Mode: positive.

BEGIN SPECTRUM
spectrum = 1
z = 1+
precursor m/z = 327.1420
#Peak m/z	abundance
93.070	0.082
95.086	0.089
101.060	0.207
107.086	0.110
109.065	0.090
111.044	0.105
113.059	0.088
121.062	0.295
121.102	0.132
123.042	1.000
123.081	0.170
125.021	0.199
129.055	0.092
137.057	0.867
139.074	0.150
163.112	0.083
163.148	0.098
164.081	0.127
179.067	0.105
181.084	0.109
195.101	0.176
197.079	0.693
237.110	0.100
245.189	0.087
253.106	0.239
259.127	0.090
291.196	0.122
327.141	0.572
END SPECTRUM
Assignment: Likely formula C14H24O7 ([M+Na]+, ion C14H24NaO7+). Elutes at 8.2 min.
Peak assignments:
- 93.070: C7H9+
- 95.086: C7H11+
- 101.060: C5H9O2+
- 107.086: C8H11+
- 109.065: C7H9O+
- 111.044: C6H7O2+
- 113.059: C6H9O2+
- 121.062: C6H10NaO+
- 121.102: C9H13+
- 123.042: C5H8NaO2+
- 123.081: C8H11O+
- 125.021: C4H6NaO3+
- 129.055: C6H9O3+
- 137.057: C6H10NaO2+
- 139.074: C6H12NaO2+
- 163.112: C11H15O+
- 163.148: C12H19+
- 179.067: C8H12NaO3+
- 181.084: C8H14NaO3+
- 197.079: C8H14NaO4+
- 237.110: C11H18NaO4+ (C3H6O3 lost)
- 253.106: C11H18NaO5+ (C3H6O2 lost)
- 327.141: C14H24NaO7+ (precursor)

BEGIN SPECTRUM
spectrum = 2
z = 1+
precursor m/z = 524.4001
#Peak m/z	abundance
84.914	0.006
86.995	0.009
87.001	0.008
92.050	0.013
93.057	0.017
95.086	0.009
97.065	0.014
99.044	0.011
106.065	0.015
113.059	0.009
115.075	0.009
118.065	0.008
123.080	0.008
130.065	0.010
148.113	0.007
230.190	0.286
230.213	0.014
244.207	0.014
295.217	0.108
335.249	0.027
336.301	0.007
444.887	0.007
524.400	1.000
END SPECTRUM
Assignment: Tentative composition C36H50N3+. Likely class: Pyridines and derivatives. Elutes at 9.1 min.
Structure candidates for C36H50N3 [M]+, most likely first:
- C(=CCc1cccnc1)CCCCCCCC[n+]1cccc(CCCCCCC=CCCc2cccnc2)c1: 0.12
- something else: 0.88
Peak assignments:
- 92.050: C6H6N+
- 106.065: C7H8N+
- 230.190: C16H24N+
- 244.207: C17H26N+
- 295.217: C20H27N2+
- 335.249: C23H31N2+
- 524.400: C36H50N3+ (precursor)

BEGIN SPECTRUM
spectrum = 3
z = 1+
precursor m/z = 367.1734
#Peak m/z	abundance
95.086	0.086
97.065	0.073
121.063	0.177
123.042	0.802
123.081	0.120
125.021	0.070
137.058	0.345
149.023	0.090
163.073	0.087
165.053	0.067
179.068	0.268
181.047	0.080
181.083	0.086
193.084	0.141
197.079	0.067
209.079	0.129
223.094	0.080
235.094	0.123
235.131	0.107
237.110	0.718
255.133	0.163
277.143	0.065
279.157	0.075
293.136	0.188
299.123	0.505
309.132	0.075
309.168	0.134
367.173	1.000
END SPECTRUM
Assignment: Likely formula C17H28O7 ([M+Na]+, ion C17H28NaO7+). Elutes at 8.4 min.
Peak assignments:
- 95.086: C7H11+
- 97.065: C6H9O+
- 121.063: C6H10NaO+
- 123.042: C5H8NaO2+
- 123.081: C8H11O+
- 125.021: C4H6NaO3+
- 137.058: C6H10NaO2+
- 149.023: C8H5O3+
- 163.073: C8H12NaO2+
- 165.053: C7H10NaO3+
- 179.068: C8H12NaO3+
- 181.047: C7H10NaO4+
- 181.083: C8H14NaO3+
- 193.084: C9H14NaO3+
- 197.079: C8H14NaO4+
- 209.079: C9H14NaO4+
- 223.094: C10H16NaO4+
- 235.094: C11H16NaO4+
- 235.131: C12H20NaO3+
- 237.110: C11H18NaO4+
- 277.143: C16H21O4+ (CH7NaO3 lost)
- 279.157: C14H24NaO4+ (C3H4O3 lost)
- 293.136: C14H22NaO5+ (C3H6O2 lost)
- 309.132: C14H22NaO6+ (C3H6O lost)
- 309.168: C15H26NaO5+ (C2H2O2 lost)
- 367.173: C17H28NaO7+ (precursor)

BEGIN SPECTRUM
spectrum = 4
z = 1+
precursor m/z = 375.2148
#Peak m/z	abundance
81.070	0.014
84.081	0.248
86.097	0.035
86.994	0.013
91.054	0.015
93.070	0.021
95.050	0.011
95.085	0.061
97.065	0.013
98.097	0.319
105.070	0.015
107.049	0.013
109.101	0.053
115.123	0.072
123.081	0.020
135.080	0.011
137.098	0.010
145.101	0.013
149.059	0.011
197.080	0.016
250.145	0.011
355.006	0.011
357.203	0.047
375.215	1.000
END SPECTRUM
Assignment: Losses from the precursor: H2O to 357.203. Tentative formulas, best first: C18H27N6O3+ (score 0.63, explains 94%). If right, neutral C18H26N6O3, [M+H]+. Under C18H27N6O3+: assigned ions: 357.203 C18H25N6O2+, 145.101 C11H13+, 123.081 C8H11O+, 115.123 C6H15N2+, 109.101 C8H13+, 105.070 C8H9+, 98.097 C6H12N+, 97.065 C6H9O+, 95.085 C7H11+, 93.070 C7H9+, 91.054 C7H7+, 86.097 C5H12N+, 84.081 C5H10N+, 81.070 C6H9+. Elutes at 8.3 min.

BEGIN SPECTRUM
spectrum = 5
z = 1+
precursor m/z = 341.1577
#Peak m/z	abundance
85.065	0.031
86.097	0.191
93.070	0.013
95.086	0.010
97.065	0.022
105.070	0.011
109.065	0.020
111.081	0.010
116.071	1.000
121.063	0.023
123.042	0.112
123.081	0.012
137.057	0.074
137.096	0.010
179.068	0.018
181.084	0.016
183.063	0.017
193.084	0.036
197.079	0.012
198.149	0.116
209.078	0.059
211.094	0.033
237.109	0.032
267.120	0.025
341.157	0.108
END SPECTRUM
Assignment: By mass alone: 116.071 C5H10NO2+, 86.097 C5H12N+. Possible markers: 86.097 (leucine or isoleucine immonium). Elutes at 8.3 min.

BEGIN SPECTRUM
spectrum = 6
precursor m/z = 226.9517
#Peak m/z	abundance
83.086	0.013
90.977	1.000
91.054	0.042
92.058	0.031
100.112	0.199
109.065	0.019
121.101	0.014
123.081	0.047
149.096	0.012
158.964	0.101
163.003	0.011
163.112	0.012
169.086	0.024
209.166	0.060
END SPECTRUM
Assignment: Probably not a sample metabolite as such: salt cluster ion, C3H3O6Na4+. Elutes at 9.0 min.

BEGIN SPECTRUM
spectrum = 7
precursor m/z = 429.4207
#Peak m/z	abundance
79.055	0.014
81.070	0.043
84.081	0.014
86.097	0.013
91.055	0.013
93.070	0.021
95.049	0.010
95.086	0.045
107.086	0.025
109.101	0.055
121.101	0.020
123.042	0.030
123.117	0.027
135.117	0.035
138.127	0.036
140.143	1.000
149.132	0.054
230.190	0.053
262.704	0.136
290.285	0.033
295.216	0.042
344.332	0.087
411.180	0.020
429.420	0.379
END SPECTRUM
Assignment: Tentatively CC(C)=CCNCCCCN(CC=C(C)C)CC1C(C)=CCC2C(C)(C)CCCC12C or a related isomer (C29H52N2, [M+H]+). Elutes at 8.8 min.
Structure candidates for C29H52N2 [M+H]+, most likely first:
- CC(C)=CCNCCCCN(CC=C(C)C)CC1C(C)=CCC2C(C)(C)CCCC12C: 0.34
- something else: 0.66
Peak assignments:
- 81.070: C6H9+
- 95.086: C7H11+
- 109.101: C8H13+
- 140.143: C9H18N+
- 149.132: C11H17+
- 230.190: C16H24N+
- 344.332: C24H42N+ (C5H11N lost)
- 429.420: C29H53N2+ (precursor)

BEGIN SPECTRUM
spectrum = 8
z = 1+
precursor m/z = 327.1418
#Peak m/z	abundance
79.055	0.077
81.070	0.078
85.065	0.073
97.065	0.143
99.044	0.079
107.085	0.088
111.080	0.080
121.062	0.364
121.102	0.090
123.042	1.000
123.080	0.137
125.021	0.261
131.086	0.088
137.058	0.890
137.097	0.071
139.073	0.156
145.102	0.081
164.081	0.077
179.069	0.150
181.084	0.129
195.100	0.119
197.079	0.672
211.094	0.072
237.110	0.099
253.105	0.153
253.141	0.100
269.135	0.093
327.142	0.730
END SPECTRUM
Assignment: Likely formula C14H24O7 ([M+Na]+, ion C14H24NaO7+). Elutes at 8.7 min.
Peak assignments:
- 79.055: C6H7+
- 81.070: C6H9+
- 85.065: C5H9O+
- 97.065: C6H9O+
- 99.044: C5H7O2+
- 107.085: C8H11+
- 111.080: C7H11O+
- 121.062: C6H10NaO+
- 121.102: C9H13+
- 123.042: C5H8NaO2+
- 123.080: C8H11O+
- 125.021: C4H6NaO3+
- 131.086: C10H11+
- 137.058: C6H10NaO2+
- 137.097: C9H13O+
- 139.073: C6H12NaO2+
- 145.102: C11H13+
- 179.069: C8H12NaO3+
- 181.084: C8H14NaO3+
- 195.100: C9H16NaO3+
- 197.079: C8H14NaO4+
- 211.094: C9H16NaO4+
- 237.110: C11H18NaO4+ (C3H6O3 lost)
- 253.105: C11H18NaO5+ (C3H6O2 lost)
- 253.141: C12H22NaO4+ (C2H2O3 lost)
- 269.135: C12H22NaO5+ (C2H2O2 lost)
- 327.142: C14H24NaO7+ (precursor)

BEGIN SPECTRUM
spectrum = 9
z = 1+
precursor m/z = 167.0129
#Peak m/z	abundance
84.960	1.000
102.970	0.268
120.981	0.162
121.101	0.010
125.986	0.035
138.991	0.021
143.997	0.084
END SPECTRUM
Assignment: Likely inorganic or metal-containing ion. Elutes at 9.2 min.

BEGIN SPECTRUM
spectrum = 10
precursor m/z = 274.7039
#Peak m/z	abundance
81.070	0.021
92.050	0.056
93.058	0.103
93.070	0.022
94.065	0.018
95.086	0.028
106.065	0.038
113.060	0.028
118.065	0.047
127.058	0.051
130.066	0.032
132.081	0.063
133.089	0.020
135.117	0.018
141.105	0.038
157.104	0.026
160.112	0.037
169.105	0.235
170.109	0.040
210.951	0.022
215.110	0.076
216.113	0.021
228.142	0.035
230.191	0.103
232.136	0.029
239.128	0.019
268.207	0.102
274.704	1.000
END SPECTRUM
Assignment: Not annotated. Elutes at 8.3 min.

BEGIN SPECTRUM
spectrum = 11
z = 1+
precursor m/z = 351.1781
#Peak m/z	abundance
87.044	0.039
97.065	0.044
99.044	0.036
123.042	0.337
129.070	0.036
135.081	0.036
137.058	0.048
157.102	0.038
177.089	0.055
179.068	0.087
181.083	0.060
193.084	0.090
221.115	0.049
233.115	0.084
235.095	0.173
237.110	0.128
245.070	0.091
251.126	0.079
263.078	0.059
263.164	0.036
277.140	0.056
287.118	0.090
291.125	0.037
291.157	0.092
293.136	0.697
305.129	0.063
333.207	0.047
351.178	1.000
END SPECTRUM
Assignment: Likely formula C17H28O6 ([M+Na]+, ion C17H28NaO6+). Elutes at 8.8 min.
Peak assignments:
- 87.044: C4H7O2+
- 97.065: C6H9O+
- 99.044: C5H7O2+
- 123.042: C5H8NaO2+
- 129.070: C10H9+
- 135.081: C9H11O+
- 137.058: C6H10NaO2+
- 157.102: C12H13+
- 177.089: C9H14NaO2+
- 179.068: C8H12NaO3+
- 181.083: C8H14NaO3+
- 193.084: C9H14NaO3+
- 221.115: C11H18NaO3+
- 233.115: C12H18NaO3+
- 235.095: C11H16NaO4+
- 237.110: C11H18NaO4+
- 251.126: C12H20NaO4+
- 263.164: C16H23O3+ (CH5NaO3 lost)
- 277.140: C14H22NaO4+ (C3H6O2 lost)
- 291.157: C15H24NaO4+ (C2H4O2 lost)
- 293.136: C14H22NaO5+ (C3H6O lost)
- 351.178: C17H28NaO6+ (precursor)

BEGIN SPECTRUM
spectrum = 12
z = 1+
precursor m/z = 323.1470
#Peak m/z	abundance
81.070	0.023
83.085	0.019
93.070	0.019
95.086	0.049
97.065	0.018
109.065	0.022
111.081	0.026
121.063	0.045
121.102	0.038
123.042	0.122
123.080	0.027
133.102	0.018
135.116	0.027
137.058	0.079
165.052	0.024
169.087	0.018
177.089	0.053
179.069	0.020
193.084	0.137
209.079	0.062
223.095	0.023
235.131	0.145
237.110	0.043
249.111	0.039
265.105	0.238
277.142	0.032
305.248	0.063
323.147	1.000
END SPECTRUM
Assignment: Likely formula C15H24O6 ([M+Na]+, ion C15H24NaO6+). Elutes at 8.7 min.
Peak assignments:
- 81.070: C6H9+
- 83.085: C6H11+
- 93.070: C7H9+
- 95.086: C7H11+
- 97.065: C6H9O+
- 109.065: C7H9O+
- 111.081: C7H11O+
- 121.063: C6H10NaO+
- 121.102: C9H13+
- 123.042: C5H8NaO2+
- 123.080: C8H11O+
- 133.102: C10H13+
- 135.116: C10H15+
- 137.058: C6H10NaO2+
- 165.052: C7H10NaO3+
- 169.087: C9H13O3+
- 177.089: C9H14NaO2+
- 193.084: C9H14NaO3+
- 209.079: C9H14NaO4+
- 223.095: C10H16NaO4+
- 235.131: C12H20NaO3+ (C3H4O3 lost)
- 237.110: C11H18NaO4+ (C4H6O2 lost)
- 249.111: C12H18NaO4+ (C3H6O2 lost)
- 265.105: C12H18NaO5+ (C3H6O lost)
- 277.142: C14H22NaO4+ (CH2O2 lost)
- 323.147: C15H24NaO6+ (precursor)

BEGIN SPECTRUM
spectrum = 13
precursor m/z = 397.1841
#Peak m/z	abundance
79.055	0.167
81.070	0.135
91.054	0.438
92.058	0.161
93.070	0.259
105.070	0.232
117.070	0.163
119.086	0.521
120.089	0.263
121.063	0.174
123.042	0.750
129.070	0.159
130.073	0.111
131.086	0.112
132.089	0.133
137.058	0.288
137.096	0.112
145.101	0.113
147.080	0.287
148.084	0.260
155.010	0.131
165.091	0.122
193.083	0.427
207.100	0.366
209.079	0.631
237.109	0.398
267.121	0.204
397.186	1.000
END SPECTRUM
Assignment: Likely formula C18H30O8 ([M+Na]+, ion C18H30NaO8+). A better scan would help confirm this. Elutes at 8.7 min.
Peak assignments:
- 79.055: C6H7+
- 81.070: C6H9+
- 91.054: C7H7+
- 93.070: C7H9+
- 105.070: C8H9+
- 117.070: C9H9+
- 119.086: C9H11+
- 121.063: C6H10NaO+
- 123.042: C5H8NaO2+
- 129.070: C10H9+
- 131.086: C10H11+
- 137.058: C6H10NaO2+
- 137.096: C9H13O+
- 145.101: C11H13+
- 147.080: C10H11O+
- 165.091: C10H13O2+
- 193.083: C9H14NaO3+
- 207.100: C10H16NaO3+
- 209.079: C9H14NaO4+
- 237.109: C11H18NaO4+
- 267.121: C12H20NaO5+
- 397.186: C18H30NaO8+ (precursor)

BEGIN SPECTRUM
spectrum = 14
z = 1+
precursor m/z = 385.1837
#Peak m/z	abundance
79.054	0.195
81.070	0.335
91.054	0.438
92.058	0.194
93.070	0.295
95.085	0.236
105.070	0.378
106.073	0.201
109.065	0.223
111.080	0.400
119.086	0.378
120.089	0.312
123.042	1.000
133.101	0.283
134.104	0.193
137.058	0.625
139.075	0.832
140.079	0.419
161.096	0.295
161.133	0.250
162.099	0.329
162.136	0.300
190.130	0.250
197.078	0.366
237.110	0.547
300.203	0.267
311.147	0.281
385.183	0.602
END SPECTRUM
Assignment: Tentative composition C17H30NaO8+. Another ion of the same compound would help confirm this. Elutes at 8.9 min.
Peak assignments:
- 79.054: C6H7+
- 81.070: C6H9+
- 91.054: C7H7+
- 93.070: C7H9+
- 95.085: C7H11+
- 105.070: C8H9+
- 109.065: C7H9O+
- 111.080: C7H11O+
- 119.086: C9H11+
- 123.042: C5H8NaO2+
- 133.101: C10H13+
- 137.058: C6H10NaO2+
- 139.075: C8H11O2+
- 161.096: C11H13O+
- 161.133: C12H17+
- 197.078: C8H14NaO4+
- 237.110: C11H18NaO4+
- 311.147: C14H24NaO6+ (C3H6O2 lost)
- 385.183: C17H30NaO8+ (precursor)

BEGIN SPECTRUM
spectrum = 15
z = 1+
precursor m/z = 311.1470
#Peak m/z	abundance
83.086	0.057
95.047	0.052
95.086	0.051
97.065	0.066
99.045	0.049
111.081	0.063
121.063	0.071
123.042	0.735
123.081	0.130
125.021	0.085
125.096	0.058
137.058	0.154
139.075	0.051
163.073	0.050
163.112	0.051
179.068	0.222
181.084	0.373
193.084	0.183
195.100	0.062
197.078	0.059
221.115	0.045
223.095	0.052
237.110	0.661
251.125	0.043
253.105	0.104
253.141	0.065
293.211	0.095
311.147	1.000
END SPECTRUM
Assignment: Likely formula C14H24O6 ([M+Na]+, ion C14H24NaO6+). Elutes at 8.4 min.
Peak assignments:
- 83.086: C6H11+
- 95.047: C4H8NaO+
- 95.086: C7H11+
- 97.065: C6H9O+
- 99.045: C5H7O2+
- 111.081: C7H11O+
- 121.063: C6H10NaO+
- 123.042: C5H8NaO2+
- 123.081: C8H11O+
- 125.021: C4H6NaO3+
- 125.096: C8H13O+
- 137.058: C6H10NaO2+
- 139.075: C8H11O2+
- 163.073: C8H12NaO2+
- 163.112: C11H15O+
- 179.068: C8H12NaO3+
- 181.084: C8H14NaO3+
- 193.084: C9H14NaO3+
- 195.100: C9H16NaO3+
- 197.078: C8H14NaO4+
- 221.115: C11H18NaO3+ (C3H6O3 lost)
- 237.110: C11H18NaO4+ (C3H6O2 lost)
- 251.125: C12H20NaO4+ (C2H4O2 lost)
- 253.105: C11H18NaO5+ (C3H6O lost)
- 253.141: C12H22NaO4+ (C2H2O2 lost)
- 311.147: C14H24NaO6+ (precursor)

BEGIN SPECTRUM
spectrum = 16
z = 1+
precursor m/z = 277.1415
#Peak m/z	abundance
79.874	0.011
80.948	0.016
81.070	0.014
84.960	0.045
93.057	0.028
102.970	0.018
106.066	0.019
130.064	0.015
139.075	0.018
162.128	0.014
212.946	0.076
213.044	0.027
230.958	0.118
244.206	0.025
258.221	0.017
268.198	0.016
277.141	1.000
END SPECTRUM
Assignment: Ion formula C14H22NaO4+; adduct and structure open. Another ion of the same compound would help confirm this. Elutes at 8.5 min.

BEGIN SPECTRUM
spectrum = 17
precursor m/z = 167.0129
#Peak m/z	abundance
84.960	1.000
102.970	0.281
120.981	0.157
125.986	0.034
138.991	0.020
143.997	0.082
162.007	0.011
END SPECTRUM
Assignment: Likely inorganic or metal-containing ion. Elutes at 8.7 min.

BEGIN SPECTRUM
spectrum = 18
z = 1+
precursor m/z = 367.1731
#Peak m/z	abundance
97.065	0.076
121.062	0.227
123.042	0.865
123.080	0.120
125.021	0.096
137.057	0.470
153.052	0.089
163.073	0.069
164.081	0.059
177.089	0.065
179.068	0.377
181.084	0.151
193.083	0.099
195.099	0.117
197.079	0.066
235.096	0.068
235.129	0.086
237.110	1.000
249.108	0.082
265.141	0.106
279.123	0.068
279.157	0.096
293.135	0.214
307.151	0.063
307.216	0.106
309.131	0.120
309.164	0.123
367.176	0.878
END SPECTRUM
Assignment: By mass alone: 123.080 C8H11O+, 97.065 C6H9O+. Tentative formulas, best first: C17H28NaO7+ (score 0.26, explains 86%). Elutes at 8.8 min.

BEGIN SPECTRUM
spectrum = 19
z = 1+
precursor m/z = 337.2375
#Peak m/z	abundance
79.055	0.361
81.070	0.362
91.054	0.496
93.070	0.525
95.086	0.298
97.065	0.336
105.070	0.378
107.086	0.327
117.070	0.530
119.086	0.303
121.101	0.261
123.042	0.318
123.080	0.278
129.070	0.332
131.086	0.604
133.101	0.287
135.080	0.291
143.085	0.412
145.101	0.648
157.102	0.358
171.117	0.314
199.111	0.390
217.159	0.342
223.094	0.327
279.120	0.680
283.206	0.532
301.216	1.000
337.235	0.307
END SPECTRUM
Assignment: Tentatively PGB1, CCCCCC(O)C=CC1=C(CCCCCCC(=O)O)C(=O)CC1 (C20H32O4, [M+H]+). Elutes at 9.0 min.
Structure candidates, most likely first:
- PGB1, CCCCCC(O)C=CC1=C(CCCCCCC(=O)O)C(=O)CC1 as [M+H]+: 0.69
- dinoprost, CCCCCC(O)C=CC1C(O)CC(O)C1CC=CCCCC(=O)O as [M+H-H2O]+: 0.09
- CCCCC(O)C=CC1C2CCC(O2)C1CC=CCCCC(=O)O as [M+H]+: 0.04
- Prostaglandin F2-alpha 1,11-lactone, CCCCCC(O)C=CC1C2CC(O)C1CC=CCCCC(=O)O2 as [M+H]+: 0.03
- something else: 0.15
Peak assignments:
- 79.055: C6H7+
- 81.070: C6H9+
- 91.054: C7H7+
- 93.070: C7H9+
- 95.086: C7H11+
- 97.065: C6H9O+
- 105.070: C8H9+
- 107.086: C8H11+
- 117.070: C9H9+
- 119.086: C9H11+
- 121.101: C9H13+
- 123.080: C8H11O+
- 129.070: C10H9+
- 131.086: C10H11+
- 133.101: C10H13+
- 135.080: C9H11O+
- 143.085: C11H11+
- 145.101: C11H13+
- 157.102: C12H13+
- 171.117: C13H15+
- 217.159: C15H21O+
- 283.206: C20H27O+ (3 H2O lost)
- 301.216: C20H29O2+ (2 H2O lost)
- 337.235: C20H33O4+ (precursor)

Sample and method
Source given for the study: Coral
Mass spectrometer: Q Exactive
Project: Coral Organelles
Repository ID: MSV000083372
